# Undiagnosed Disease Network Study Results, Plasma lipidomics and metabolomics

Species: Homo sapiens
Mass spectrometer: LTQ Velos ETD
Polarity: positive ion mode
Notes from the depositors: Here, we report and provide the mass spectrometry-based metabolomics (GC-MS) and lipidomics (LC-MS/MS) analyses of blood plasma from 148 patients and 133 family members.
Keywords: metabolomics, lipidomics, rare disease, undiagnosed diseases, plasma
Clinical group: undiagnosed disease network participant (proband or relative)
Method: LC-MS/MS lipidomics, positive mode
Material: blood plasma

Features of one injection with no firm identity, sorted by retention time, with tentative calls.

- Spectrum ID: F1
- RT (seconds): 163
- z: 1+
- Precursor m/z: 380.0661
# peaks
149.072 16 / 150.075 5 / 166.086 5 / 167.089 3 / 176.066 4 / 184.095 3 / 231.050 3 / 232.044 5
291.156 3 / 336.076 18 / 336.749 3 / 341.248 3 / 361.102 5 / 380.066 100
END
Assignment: Mass differences fit CO2 to 336.076.

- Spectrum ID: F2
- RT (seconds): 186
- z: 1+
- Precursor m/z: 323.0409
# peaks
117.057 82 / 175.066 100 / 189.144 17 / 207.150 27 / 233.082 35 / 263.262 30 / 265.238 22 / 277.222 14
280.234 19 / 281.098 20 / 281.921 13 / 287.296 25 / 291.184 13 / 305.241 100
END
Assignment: Unassigned.

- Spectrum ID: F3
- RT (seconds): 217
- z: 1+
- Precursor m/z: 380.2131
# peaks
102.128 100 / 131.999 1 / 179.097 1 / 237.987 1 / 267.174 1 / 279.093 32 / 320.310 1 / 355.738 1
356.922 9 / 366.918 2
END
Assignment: Candidate ion formulas, none certain: C25H31ClN+ (score 0.36, explains 62%). Low-mass fragments fit 102.128 C6H16N+.

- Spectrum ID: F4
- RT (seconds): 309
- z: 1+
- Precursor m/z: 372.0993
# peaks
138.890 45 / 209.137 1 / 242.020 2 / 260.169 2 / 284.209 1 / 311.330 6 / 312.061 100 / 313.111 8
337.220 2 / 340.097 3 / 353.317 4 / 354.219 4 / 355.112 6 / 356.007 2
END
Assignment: The ion is C20H19ClNO4+. A better scan would help confirm this. Some main peaks are unassigned, so the spectrum may be mixed.

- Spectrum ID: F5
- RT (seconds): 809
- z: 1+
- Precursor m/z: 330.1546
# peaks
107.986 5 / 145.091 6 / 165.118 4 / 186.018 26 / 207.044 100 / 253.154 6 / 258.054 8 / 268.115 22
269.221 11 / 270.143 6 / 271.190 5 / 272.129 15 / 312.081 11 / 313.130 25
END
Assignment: Mass differences fit NH3 to 313.130.

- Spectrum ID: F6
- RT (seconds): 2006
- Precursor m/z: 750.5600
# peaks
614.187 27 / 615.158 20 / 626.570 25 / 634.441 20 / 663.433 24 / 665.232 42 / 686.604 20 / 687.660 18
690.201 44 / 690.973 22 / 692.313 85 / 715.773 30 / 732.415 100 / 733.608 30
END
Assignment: No confident match or formula.
